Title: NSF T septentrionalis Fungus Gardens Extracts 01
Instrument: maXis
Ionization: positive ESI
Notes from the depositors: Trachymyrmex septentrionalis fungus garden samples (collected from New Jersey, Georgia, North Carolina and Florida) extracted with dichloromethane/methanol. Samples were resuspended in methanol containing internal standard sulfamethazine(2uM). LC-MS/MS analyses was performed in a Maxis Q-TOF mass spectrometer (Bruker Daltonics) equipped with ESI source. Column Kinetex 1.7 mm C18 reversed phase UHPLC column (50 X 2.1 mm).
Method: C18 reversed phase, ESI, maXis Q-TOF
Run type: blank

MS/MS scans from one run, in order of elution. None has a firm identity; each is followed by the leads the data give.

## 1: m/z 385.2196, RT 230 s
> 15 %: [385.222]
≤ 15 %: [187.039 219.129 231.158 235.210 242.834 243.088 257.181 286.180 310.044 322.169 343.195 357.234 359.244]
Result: Ion formula probably C20H33O7+. This scan alone may not settle the call.

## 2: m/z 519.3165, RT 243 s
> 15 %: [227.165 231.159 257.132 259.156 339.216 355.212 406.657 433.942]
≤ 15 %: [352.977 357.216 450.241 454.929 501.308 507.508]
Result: Losses from the precursor: H2O to 501.308. Candidate ion formulas, none certain: C27H43N4O6+ (score 0.18, explains 56%).

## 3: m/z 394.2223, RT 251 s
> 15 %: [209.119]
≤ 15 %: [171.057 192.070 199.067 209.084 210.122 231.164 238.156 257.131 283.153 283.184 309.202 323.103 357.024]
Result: Ion formula probably C21H32NO6+.

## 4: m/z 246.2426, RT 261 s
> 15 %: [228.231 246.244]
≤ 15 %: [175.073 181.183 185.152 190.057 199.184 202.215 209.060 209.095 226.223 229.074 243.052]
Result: Losses from the precursor: H2O to 228.231. Ion formula probably C14H32NO2+.

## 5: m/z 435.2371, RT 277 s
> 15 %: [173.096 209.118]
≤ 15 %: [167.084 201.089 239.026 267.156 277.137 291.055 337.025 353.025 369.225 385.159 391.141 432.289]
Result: Assigned ions: 369.225 C20H33O6+, 173.096 C12H13O+. Ion formula probably C24H35O7+.

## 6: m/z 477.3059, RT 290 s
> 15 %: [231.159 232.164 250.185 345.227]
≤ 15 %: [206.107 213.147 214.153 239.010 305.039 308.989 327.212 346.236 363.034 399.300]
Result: Peaks explained: 345.227 C18H33O6+, 231.159 C12H23O4+. [M+H]+ of C24H44O9, probably 2,2-bis(6-hydroxyhexanoyloxymethyl)butyl 6-hydroxyhexanoate, CCC(COC(=O)CCCCCO)(COC(=O)CCCCCO)COC(=O)CCCCCO. Likely class: Fatty Acyls.
Ranked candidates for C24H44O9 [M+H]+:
- 2,2-bis(6-hydroxyhexanoyloxymethyl)butyl 6-hydroxyhexanoate, CCC(COC(=O)CCCCCO)(COC(=O)CCCCCO)COC(=O)CCCCCO (0.71)
- other (0.29)

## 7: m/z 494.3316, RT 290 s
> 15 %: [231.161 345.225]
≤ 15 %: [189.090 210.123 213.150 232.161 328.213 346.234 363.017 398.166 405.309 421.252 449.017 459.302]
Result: Ion formula probably C24H48NO9+.

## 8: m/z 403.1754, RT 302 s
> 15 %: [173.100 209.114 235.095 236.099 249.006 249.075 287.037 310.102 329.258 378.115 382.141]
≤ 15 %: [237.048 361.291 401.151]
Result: Ion formula probably C22H27O7+. Some main peaks are unassigned, so the spectrum may be mixed.
